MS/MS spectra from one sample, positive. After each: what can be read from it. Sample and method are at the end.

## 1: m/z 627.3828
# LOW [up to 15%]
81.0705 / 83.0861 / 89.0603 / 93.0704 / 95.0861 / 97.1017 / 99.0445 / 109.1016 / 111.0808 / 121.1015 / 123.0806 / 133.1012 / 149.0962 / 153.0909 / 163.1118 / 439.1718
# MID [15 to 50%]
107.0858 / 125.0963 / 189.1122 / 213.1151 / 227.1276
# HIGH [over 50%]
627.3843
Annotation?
Ion formula probably C35H56NaO8+. A better scan would help confirm this. Eluted at 4.8 min.
Peaks:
  m/z 81.0705 C6H9+
  m/z 83.0861 C6H11+
  m/z 93.0704 C7H9+
  m/z 95.0861 C7H11+
  m/z 97.1017 C7H13+
  m/z 99.0445 C5H7O2+
  m/z 107.0858 C8H11+
  m/z 109.1016 C8H13+
  m/z 111.0808 C7H11O+
  m/z 133.1012 C10H13+
  m/z 153.0909 C9H13O2+
  m/z 163.1118 C11H15O+
  m/z 189.1122 C9H17O4+
  m/z 227.1276 C12H19O4+
  m/z 627.3843 C35H56NaO8+ precursor

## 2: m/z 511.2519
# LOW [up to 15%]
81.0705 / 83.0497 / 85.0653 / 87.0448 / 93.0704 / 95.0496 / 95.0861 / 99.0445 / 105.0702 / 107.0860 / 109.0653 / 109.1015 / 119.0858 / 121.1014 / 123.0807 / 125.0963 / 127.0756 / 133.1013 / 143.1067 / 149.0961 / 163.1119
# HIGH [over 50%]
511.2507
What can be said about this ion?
Small ions: 163.1119 C11H15O+, 143.1067 C8H15O2+, 133.1013 C10H13+, 127.0756 C7H11O2+, 119.0858 C9H11+, 109.1015 C8H13+, 109.0653 C7H9O+, 107.0860 C8H11+, 105.0702 C8H9+, 99.0445 C5H7O2+, 95.0861 C7H11+, 95.0496 C6H7O+, 93.0704 C7H9+, 87.0448 C4H7O2+, 85.0653 C5H9O+, 83.0497 C5H7O+, 81.0705 C6H9+. Candidate ion formulas, none certain: C26H39O10+ (100% of fragment height). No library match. Eluted at 4.6 min.

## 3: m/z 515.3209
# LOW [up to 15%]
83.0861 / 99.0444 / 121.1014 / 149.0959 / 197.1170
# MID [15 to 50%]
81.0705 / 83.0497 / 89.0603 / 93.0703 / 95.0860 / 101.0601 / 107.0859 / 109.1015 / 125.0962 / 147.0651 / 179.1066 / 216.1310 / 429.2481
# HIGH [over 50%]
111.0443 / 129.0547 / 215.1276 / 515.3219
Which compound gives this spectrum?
Ion C27H47O9+, likely [M+H]+ of C27H46O9; structure open. A better scan would help confirm this. Eluted at 5.0 min.
Peaks:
  m/z 81.0705 C6H9+
  m/z 83.0497 C5H7O+
  m/z 83.0861 C6H11+
  m/z 89.0603 C4H9O2+
  m/z 93.0703 C7H9+
  m/z 95.0860 C7H11+
  m/z 99.0444 C5H7O2+
  m/z 101.0601 C5H9O2+
  m/z 107.0859 C8H11+
  m/z 109.1015 C8H13+
  m/z 111.0443 C6H7O2+
  m/z 129.0547 C6H9O3+
  m/z 147.0651 C6H11O4+
  m/z 179.1066 C11H15O2+
  m/z 197.1170 C11H17O3+
  m/z 215.1276 C11H19O4+
  m/z 429.2481 C22H37O8+ loss of C5H10O
  m/z 515.3219 C27H47O9+ precursor

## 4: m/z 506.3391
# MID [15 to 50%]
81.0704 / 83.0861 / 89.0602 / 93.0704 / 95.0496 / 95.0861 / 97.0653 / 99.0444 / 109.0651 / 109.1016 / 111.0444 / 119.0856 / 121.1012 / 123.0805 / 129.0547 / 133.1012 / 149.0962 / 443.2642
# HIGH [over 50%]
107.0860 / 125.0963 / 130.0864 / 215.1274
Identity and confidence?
Small ions: 133.1012 C10H13+, 130.0864 C6H12NO2+, 129.0547 C6H9O3+, 119.0856 C9H11+, 111.0444 C6H7O2+, 109.1016 C8H13+, 109.0651 C7H9O+, 107.0860 C8H11+, 99.0444 C5H7O2+, 97.0653 C6H9O+, 95.0861 C7H11+, 95.0496 C6H7O+, 93.0704 C7H9+, 89.0602 C4H9O2+, 83.0861 C6H11+, 81.0704 C6H9+. Formula: undetermined. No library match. Eluted at 4.5 min.

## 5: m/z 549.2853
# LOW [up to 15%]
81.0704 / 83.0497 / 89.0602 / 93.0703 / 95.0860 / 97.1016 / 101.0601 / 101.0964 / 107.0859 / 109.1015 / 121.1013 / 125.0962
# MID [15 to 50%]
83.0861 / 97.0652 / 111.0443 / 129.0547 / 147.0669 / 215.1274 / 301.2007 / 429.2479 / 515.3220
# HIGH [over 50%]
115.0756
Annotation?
Small ions: 129.0547 C6H9O3+, 115.0756 C6H11O2+, 111.0443 C6H7O2+, 109.1015 C8H13+, 107.0859 C8H11+, 101.0964 C6H13O+, 101.0601 C5H9O2+, 97.1016 C7H13+, 97.0652 C6H9O+, 95.0860 C7H11+, 93.0703 C7H9+, 89.0602 C4H9O2+, 83.0861 C6H11+, 83.0497 C5H7O+, 81.0704 C6H9+. Formula: undetermined. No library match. Eluted at 5.0 min.

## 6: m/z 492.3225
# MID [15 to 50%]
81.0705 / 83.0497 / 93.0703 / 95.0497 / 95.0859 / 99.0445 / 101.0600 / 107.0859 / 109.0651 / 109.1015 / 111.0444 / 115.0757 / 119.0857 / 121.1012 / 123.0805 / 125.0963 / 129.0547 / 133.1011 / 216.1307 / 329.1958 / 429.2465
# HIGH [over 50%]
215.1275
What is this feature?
Small ions: 133.1011 C10H13+, 129.0547 C6H9O3+, 119.0857 C9H11+, 115.0757 C6H11O2+, 111.0444 C6H7O2+, 109.1015 C8H13+, 109.0651 C7H9O+, 107.0859 C8H11+, 101.0600 C5H9O2+, 99.0445 C5H7O2+, 95.0859 C7H11+, 95.0497 C6H7O+, 93.0703 C7H9+, 83.0497 C5H7O+, 81.0705 C6H9+. Candidate ion formulas, none certain: C30H42N3O3+ (86% of fragment height). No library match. Eluted at 4.5 min.

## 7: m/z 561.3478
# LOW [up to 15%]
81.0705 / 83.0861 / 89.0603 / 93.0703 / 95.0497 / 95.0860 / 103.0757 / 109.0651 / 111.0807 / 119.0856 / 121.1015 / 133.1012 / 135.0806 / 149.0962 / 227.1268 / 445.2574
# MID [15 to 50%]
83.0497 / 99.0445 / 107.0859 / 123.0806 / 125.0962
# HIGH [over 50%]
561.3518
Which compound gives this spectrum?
Small ions: 133.1012 C10H13+, 119.0856 C9H11+, 111.0807 C7H11O+, 109.0651 C7H9O+, 107.0859 C8H11+, 103.0757 C5H11O2+, 99.0445 C5H7O2+, 95.0860 C7H11+, 95.0497 C6H7O+, 93.0703 C7H9+, 89.0603 C4H9O2+, 83.0861 C6H11+, 83.0497 C5H7O+, 81.0705 C6H9+. Candidate ion formulas, none certain: C26H49N4O9+ (100% of fragment height). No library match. Eluted at 4.3 min.

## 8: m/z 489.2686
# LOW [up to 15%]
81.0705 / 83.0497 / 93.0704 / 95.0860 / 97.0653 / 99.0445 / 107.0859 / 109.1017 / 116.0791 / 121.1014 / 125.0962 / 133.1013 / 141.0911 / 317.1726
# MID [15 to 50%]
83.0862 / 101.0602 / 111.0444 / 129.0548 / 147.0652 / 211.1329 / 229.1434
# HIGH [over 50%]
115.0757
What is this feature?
Candidate ion formulas, none certain: C24H41O10+ (93% of fragment height). Under C24H41O10+: assigned ions: 229.1434 C12H21O4+, 211.1329 C12H19O3+, 147.0652 C6H11O4+, 141.0911 C8H13O2+, 133.1013 C10H13+, 129.0548 C6H9O3+, 115.0757 C6H11O2+, 111.0444 C6H7O2+, 109.1017 C8H13+, 107.0859 C8H11+, 101.0602 C5H9O2+, 99.0445 C5H7O2+, 97.0653 C6H9O+, 95.0860 C7H11+, 93.0704 C7H9+, 83.0862 C6H11+, 83.0497 C5H7O+, 81.0705 C6H9+. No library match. Eluted at 4.6 min.

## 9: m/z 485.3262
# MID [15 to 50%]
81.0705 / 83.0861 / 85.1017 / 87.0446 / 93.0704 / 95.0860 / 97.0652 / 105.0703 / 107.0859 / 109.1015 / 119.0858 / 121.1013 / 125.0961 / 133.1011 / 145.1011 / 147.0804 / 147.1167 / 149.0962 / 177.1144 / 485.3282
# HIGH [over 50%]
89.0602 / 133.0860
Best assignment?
Ion formula probably C30H45O5+. Eluted at 5.1 min.
Peaks:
  m/z 81.0705 C6H9+
  m/z 83.0861 C6H11+
  m/z 85.1017 C6H13+
  m/z 87.0446 C4H7O2+
  m/z 93.0704 C7H9+
  m/z 95.0860 C7H11+
  m/z 97.0652 C6H9O+
  m/z 105.0703 C8H9+
  m/z 107.0859 C8H11+
  m/z 109.1015 C8H13+
  m/z 119.0858 C9H11+
  m/z 133.1011 C10H13+
  m/z 145.1011 C11H13+
  m/z 147.0804 C10H11O+
  m/z 147.1167 C11H15+
  m/z 485.3282 C30H45O5+ precursor

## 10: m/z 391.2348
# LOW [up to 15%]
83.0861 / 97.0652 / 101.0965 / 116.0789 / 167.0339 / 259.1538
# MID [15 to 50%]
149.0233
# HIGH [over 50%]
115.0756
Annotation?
Small ions: 115.0756 C6H11O2+, 97.0652 C6H9O+, 83.0861 C6H11+. Formula: undetermined. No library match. Eluted at 4.2 min.

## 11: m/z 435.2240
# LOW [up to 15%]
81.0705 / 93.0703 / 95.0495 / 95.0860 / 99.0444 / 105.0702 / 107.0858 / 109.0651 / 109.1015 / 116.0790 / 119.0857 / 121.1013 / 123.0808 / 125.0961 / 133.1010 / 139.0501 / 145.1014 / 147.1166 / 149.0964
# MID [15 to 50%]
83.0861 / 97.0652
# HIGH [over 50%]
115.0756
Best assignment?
Small ions: 145.1014 C11H13+, 139.0501 C6H7N2O2+, 119.0857 C9H11+, 115.0756 C6H11O2+, 109.1015 C8H13+, 109.0651 C7H9O+, 107.0858 C8H11+, 105.0702 C8H9+, 99.0444 C5H7O2+, 97.0652 C6H9O+, 95.0860 C7H11+, 95.0495 C6H7O+, 93.0703 C7H9+, 83.0861 C6H11+, 81.0705 C6H9+. Candidate ion formulas, none certain: C20H35O10+ (92% of fragment height); C21H31N4O6+ (96% of fragment height). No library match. Eluted at 4.5 min.

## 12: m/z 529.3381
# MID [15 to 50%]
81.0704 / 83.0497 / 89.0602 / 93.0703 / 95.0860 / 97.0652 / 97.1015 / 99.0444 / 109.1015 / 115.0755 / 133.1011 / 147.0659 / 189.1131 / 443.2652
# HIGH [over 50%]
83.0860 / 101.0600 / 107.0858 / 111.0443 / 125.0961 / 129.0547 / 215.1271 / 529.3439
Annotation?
Small ions: 133.1011 C10H13+, 129.0547 C6H9O3+, 115.0755 C6H11O2+, 111.0443 C6H7O2+, 109.1015 C8H13+, 107.0858 C8H11+, 101.0600 C5H9O2+, 99.0444 C5H7O2+, 97.1015 C7H13+, 97.0652 C6H9O+, 95.0860 C7H11+, 93.0703 C7H9+, 89.0602 C4H9O2+, 83.0860 C6H11+, 83.0497 C5H7O+, 81.0704 C6H9+. Candidate ion formulas, none certain: C28H49O9+ (100% of fragment height). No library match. Eluted at 5.0 min.

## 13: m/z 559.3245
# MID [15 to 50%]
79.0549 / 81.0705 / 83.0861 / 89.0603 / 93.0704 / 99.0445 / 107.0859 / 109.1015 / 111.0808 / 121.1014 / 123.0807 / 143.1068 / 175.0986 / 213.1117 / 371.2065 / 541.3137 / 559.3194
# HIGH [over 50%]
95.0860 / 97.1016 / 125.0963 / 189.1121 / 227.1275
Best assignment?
Neutral losses: H2O to 541.3137. Small ions: 143.1068 C8H15O2+, 111.0808 C7H11O+, 109.1015 C8H13+, 107.0859 C8H11+, 99.0445 C5H7O2+, 97.1016 C7H13+, 95.0860 C7H11+, 93.0704 C7H9+, 89.0603 C4H9O2+, 83.0861 C6H11+, 81.0705 C6H9+, 79.0549 C6H7+. Candidate ion formulas, none certain: C30H48NaO8+ (95% of fragment height); C27H47N2O10+ (100% of fragment height). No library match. Eluted at 4.9 min.

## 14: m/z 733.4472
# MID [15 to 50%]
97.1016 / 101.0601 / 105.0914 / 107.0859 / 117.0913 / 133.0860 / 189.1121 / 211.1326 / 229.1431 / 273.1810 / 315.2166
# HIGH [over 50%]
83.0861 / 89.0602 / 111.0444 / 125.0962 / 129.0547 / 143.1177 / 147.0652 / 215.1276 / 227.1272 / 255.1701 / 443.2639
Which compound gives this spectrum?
Ion formula probably C36H65N2O13+. This ion alone may not settle the call. Eluted at 5.0 min.
Peaks:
  m/z 83.0861 C6H11+
  m/z 89.0602 C4H9O2+
  m/z 97.1016 C7H13+
  m/z 101.0601 C5H9O2+
  m/z 105.0914 C5H13O2+
  m/z 107.0859 C8H11+
  m/z 111.0444 C6H7O2+
  m/z 117.0913 C6H13O2+
  m/z 129.0547 C6H9O3+
  m/z 133.0860 C6H13O3+
  m/z 143.1177 C7H15N2O+
  m/z 147.0652 C6H11O4+
  m/z 189.1121 C9H17O4+
  m/z 211.1326 C12H19O3+
  m/z 215.1276 C11H19O4+
  m/z 227.1272 C12H19O4+
  m/z 229.1431 C12H21O4+
  m/z 255.1701 C13H23N2O3+
  m/z 273.1810 C13H25N2O4+
  m/z 315.2166 C17H31O5+
  m/z 443.2639 C23H39O8+

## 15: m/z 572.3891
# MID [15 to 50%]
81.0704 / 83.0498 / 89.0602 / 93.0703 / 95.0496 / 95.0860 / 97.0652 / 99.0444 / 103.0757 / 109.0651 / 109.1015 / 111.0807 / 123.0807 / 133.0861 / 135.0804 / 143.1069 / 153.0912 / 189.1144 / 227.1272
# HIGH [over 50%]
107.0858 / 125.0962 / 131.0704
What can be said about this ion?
Small ions: 143.1069 C8H15O2+, 133.0861 C6H13O3+, 131.0704 C6H11O3+, 111.0807 C7H11O+, 109.1015 C8H13+, 109.0651 C7H9O+, 107.0858 C8H11+, 103.0757 C5H11O2+, 99.0444 C5H7O2+, 97.0652 C6H9O+, 95.0860 C7H11+, 95.0496 C6H7O+, 93.0703 C7H9+, 89.0602 C4H9O2+, 83.0498 C5H7O+, 81.0704 C6H9+. Candidate ion formulas, none certain: C29H54N3O8+ (100% of fragment height). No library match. Eluted at 4.3 min.

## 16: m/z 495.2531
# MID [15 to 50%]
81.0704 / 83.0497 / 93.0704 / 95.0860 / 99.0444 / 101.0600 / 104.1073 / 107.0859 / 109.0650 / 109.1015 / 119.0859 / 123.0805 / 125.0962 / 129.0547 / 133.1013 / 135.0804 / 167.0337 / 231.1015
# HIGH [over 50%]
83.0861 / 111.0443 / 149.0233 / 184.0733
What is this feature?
Small ions: 133.1013 C10H13+, 129.0547 C6H9O3+, 119.0859 C9H11+, 111.0443 C6H7O2+, 109.1015 C8H13+, 109.0650 C7H9O+, 107.0859 C8H11+, 104.1073 C5H14NO+, 101.0600 C5H9O2+, 99.0444 C5H7O2+, 95.0860 C7H11+, 93.0704 C7H9+, 83.0861 C6H11+, 83.0497 C5H7O+, 81.0704 C6H9+. Formula: undetermined. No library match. Eluted at 5.0 min.

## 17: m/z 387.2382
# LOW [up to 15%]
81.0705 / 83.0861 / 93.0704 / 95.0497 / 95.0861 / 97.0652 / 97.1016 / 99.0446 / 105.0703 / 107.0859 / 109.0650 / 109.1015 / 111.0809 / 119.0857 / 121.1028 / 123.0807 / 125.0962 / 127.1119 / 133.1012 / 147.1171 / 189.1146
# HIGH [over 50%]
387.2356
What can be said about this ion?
Candidate ion formulas, none certain: C20H35O7+ (91% of fragment height); C21H31N4O3+ (95% of fragment height). If right, neutral C20H34O7, [M+H]+. Under C20H35O7+: fragment formulas: 147.1171 C11H15+, 133.1012 C10H13+, 127.1119 C8H15O+, 119.0857 C9H11+, 111.0809 C7H11O+, 109.1015 C8H13+, 109.0650 C7H9O+, 107.0859 C8H11+, 105.0703 C8H9+, 99.0446 C5H7O2+, 97.1016 C7H13+, 97.0652 C6H9O+, 95.0861 C7H11+, 95.0497 C6H7O+, 93.0704 C7H9+, 83.0861 C6H11+, 81.0705 C6H9+. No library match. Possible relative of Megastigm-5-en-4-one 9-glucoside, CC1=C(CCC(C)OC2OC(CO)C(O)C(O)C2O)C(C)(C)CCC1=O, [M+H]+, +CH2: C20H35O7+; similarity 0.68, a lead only. Eluted at 4.5 min.

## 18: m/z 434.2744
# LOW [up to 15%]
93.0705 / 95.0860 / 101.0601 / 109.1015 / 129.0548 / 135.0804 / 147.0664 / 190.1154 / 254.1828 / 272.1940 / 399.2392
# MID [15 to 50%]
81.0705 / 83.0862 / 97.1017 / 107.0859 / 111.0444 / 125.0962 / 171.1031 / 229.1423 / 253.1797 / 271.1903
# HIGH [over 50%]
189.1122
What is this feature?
Ion formula probably C21H40NO8+. This spectrum alone may not be enough to confirm it. Eluted at 4.7 min.
Peaks:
  m/z 81.0705 C6H9+
  m/z 83.0862 C6H11+
  m/z 93.0705 C7H9+
  m/z 95.0860 C7H11+
  m/z 97.1017 C7H13+
  m/z 101.0601 C5H9O2+
  m/z 107.0859 C8H11+
  m/z 109.1015 C8H13+
  m/z 111.0444 C6H7O2+
  m/z 129.0548 C6H9O3+
  m/z 189.1122 C9H17O4+
  m/z 253.1797 C15H25O3+
  m/z 271.1903 C15H27O4+
  m/z 399.2392 C21H35O7+ loss of H2O + NH3

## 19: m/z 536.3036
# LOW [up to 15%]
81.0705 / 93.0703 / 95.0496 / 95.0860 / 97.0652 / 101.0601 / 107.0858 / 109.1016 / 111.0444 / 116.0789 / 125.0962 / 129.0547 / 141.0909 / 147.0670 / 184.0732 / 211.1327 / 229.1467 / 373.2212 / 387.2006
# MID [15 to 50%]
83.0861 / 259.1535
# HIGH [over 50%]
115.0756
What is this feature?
Candidate ion formulas, none certain: C29H46NO6S+ (91% of fragment height); C25H46NO11+ (91% of fragment height). Under C29H46NO6S+: main product ions: 387.2006 C23H31O3S+, 373.2212 C23H33O2S+, 259.1535 C13H23O5+, 211.1327 C12H19O3+, 141.0909 C8H13O2+, 129.0547 C6H9O3+, 115.0756 C6H11O2+, 111.0444 C6H7O2+, 109.1016 C8H13+, 107.0858 C8H11+, 101.0601 C5H9O2+, 97.0652 C6H9O+, 95.0860 C7H11+, 95.0496 C6H7O+, 93.0703 C7H9+, 83.0861 C6H11+, 81.0705 C6H9+. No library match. Eluted at 4.8 min.

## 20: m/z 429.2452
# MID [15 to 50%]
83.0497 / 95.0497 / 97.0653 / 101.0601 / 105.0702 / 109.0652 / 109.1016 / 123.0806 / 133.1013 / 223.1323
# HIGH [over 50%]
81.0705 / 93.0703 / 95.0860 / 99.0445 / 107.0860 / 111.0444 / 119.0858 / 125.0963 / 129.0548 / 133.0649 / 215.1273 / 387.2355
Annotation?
Possibly a dimer of the ion at 215.1273. Neutral losses: C2H2O to 387.2355. Small ions: 133.1013 C10H13+, 129.0548 C6H9O3+, 119.0858 C9H11+, 111.0444 C6H7O2+, 109.1016 C8H13+, 109.0652 C7H9O+, 107.0860 C8H11+, 105.0702 C8H9+, 101.0601 C5H9O2+, 99.0445 C5H7O2+, 97.0653 C6H9O+, 95.0860 C7H11+, 95.0497 C6H7O+, 93.0703 C7H9+, 83.0497 C5H7O+, 81.0705 C6H9+. Formula: undetermined. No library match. Eluted at 4.5 min.

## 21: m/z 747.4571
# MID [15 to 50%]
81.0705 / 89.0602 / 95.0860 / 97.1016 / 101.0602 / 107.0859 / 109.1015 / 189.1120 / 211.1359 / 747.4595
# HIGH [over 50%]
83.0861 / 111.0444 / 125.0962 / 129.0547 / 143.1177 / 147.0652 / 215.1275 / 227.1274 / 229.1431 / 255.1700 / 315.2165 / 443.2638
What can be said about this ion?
Small ions: 129.0547 C6H9O3+, 111.0444 C6H7O2+, 109.1015 C8H13+, 107.0859 C8H11+, 101.0602 C5H9O2+, 97.1016 C7H13+, 95.0860 C7H11+, 89.0602 C4H9O2+, 83.0861 C6H11+, 81.0705 C6H9+. Formula: undetermined. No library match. Eluted at 5.0 min.

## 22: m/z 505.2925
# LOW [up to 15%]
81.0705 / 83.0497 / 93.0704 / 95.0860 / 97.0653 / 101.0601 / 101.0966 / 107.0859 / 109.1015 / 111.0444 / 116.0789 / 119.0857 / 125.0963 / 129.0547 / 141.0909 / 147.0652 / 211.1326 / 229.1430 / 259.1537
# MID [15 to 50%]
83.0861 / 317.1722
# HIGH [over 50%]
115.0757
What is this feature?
Small ions: 129.0547 C6H9O3+, 115.0757 C6H11O2+, 111.0444 C6H7O2+, 109.1015 C8H13+, 107.0859 C8H11+, 101.0966 C6H13O+, 101.0601 C5H9O2+, 97.0653 C6H9O+, 95.0860 C7H11+, 93.0704 C7H9+, 83.0861 C6H11+. Candidate ion formulas, none certain: C25H46O8P+ (96% of fragment height). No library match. Eluted at 4.8 min.

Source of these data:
Listed for the study as a whole: Homo sapiens, environmental samples
Mass spectrometer: Orbitrap (Q-Exactive)
Study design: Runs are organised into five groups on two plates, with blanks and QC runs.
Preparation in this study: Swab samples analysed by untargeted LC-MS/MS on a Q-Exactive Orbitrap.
Sample: material: swab
